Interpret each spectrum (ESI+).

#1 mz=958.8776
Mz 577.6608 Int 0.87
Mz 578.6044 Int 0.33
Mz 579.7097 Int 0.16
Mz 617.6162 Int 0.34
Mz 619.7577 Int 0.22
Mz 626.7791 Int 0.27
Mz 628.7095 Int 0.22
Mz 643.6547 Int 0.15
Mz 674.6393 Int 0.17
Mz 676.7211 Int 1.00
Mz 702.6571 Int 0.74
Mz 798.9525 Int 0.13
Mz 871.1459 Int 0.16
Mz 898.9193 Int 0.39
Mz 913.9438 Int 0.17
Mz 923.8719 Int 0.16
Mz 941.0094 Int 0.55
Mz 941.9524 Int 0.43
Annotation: Tentative composition C61H116NO6+. RT = 70.8 min

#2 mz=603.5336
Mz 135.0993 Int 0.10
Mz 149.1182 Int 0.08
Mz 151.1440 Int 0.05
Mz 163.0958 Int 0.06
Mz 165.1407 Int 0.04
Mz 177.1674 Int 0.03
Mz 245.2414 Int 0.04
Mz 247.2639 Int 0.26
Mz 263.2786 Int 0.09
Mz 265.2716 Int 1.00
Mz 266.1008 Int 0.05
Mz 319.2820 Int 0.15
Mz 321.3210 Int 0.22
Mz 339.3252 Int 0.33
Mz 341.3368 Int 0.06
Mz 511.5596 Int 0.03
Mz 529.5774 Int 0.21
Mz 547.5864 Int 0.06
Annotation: Peaks explained: 339.3252 C22H43O2+, 163.0958 C7H15O4+, 149.1182 C7H17O3+. Tentative composition C39H71O4+. RT = 71.1 min

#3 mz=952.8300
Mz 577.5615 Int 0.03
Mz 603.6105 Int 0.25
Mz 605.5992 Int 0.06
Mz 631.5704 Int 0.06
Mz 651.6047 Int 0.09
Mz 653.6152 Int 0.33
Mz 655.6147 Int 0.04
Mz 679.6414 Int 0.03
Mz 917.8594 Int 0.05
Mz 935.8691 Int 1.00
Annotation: Composition C61H110NO6+; not identified further. A better scan would help confirm this. Much of the strong signal is not assigned to this ion. RT = 70.8 min

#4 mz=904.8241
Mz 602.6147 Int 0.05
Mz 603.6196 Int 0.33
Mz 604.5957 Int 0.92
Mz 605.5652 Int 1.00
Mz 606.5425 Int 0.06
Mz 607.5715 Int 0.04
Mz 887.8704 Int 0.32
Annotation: Tentative composition C57H108NO6+. The selected precursor is its M+2 isotope peak. RT = 71.0 min

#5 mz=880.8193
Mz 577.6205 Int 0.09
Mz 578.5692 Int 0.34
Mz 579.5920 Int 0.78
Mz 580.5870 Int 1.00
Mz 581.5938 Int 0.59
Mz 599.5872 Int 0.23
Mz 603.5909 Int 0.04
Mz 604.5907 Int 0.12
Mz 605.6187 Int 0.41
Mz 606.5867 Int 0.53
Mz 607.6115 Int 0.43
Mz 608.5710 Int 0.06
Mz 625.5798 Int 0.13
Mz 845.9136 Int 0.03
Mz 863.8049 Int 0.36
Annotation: Tentative composition C55H108NO6+. The selected precursor is its M+2 isotope peak. RT = 70.8 min

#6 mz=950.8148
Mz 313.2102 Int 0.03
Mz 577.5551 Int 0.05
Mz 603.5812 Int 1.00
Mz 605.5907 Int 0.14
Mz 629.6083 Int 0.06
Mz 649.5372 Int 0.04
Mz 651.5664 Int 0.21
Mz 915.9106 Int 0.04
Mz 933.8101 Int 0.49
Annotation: Tentative composition C61H108NO6+. RT = 70.4 min

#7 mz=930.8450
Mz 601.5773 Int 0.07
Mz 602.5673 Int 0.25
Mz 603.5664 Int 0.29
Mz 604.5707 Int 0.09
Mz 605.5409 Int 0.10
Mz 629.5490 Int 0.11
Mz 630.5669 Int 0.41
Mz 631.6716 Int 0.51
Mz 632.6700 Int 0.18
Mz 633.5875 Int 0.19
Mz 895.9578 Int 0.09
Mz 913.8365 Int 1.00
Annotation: Tentative composition C59H112NO6+. RT = 71.0 min

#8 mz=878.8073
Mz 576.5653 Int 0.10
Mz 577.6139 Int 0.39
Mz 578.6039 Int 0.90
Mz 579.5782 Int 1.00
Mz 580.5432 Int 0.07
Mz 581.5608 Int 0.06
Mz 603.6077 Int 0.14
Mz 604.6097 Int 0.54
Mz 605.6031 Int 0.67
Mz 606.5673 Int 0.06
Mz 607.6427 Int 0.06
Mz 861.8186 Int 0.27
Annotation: Composition C55H106NO6+; not identified further. The selected precursor is its M+2 isotope peak. RT = 71.0 min

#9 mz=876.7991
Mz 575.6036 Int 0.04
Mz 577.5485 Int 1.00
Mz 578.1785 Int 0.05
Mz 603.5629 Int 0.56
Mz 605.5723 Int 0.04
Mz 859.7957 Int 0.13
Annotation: Composition C55H106NO6+; not identified further. A better scan would help confirm this. RT = 70.9 min

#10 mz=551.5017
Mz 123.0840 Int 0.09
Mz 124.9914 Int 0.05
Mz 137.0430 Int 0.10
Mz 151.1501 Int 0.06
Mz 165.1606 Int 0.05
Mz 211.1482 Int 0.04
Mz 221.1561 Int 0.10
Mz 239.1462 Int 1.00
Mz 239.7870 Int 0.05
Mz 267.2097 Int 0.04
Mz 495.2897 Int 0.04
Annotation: Composition C35H67O4+; not identified further. A better scan would help confirm this. RT = 70.9 min

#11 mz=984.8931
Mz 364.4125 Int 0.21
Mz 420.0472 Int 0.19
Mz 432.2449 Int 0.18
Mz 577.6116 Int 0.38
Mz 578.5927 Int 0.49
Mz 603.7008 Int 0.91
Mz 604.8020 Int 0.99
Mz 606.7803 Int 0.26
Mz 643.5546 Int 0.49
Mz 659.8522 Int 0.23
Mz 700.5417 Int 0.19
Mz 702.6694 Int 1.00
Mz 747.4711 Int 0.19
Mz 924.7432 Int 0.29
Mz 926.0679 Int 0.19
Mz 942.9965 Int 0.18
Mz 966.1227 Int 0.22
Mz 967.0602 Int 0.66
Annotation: Tentative composition C63H118NO6+. RT = 70.9 min

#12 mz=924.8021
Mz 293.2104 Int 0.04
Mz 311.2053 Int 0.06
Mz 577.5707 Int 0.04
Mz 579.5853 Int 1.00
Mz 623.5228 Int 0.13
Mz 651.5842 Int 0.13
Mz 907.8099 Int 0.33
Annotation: Fragments: 623.5228 C38H71O6+, 579.5853 C42H75+. Tentative composition C59H106NO6+. RT = 70.7 min

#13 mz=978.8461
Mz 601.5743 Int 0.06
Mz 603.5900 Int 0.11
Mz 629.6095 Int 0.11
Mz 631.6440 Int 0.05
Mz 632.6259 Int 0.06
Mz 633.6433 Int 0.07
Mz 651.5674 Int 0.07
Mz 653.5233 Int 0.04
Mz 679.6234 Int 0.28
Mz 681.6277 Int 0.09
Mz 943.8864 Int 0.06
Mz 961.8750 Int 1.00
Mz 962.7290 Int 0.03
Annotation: Fragments: 679.6234 C43H83O5+, 603.5900 C44H75+. Tentative composition C63H112NO6+. Much of the strong signal is not assigned to this ion. RT = 70.7 min

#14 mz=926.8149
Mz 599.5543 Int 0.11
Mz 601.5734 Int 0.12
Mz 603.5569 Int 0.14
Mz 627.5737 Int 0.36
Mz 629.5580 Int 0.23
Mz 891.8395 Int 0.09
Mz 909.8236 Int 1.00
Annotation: Assigned ions: 627.5737 C42H75O3+, 603.5569 C36H75O6+. Tentative composition C59H108NO6+. Much of the strong signal is not assigned to this ion. RT = 70.5 min

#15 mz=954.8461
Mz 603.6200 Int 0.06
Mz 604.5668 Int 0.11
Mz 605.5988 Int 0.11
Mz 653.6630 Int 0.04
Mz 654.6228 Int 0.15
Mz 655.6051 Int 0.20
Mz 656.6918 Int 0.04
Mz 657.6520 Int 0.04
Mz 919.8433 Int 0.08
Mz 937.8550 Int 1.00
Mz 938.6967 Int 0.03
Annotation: Fragment formulas: 655.6051 C44H79O3+, 604.5668 C39H74NO3+. Tentative composition C61H112NO6+. RT = 70.6 min

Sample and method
Sample origin: Mus musculus
Acquired on: LTQ Orbitrap Velos Pro
Time: 1 days
Method: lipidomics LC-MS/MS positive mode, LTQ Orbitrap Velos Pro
Material: lung
Project: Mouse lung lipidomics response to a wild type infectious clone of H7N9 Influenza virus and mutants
Tags: omics, lipidomics, H7N9
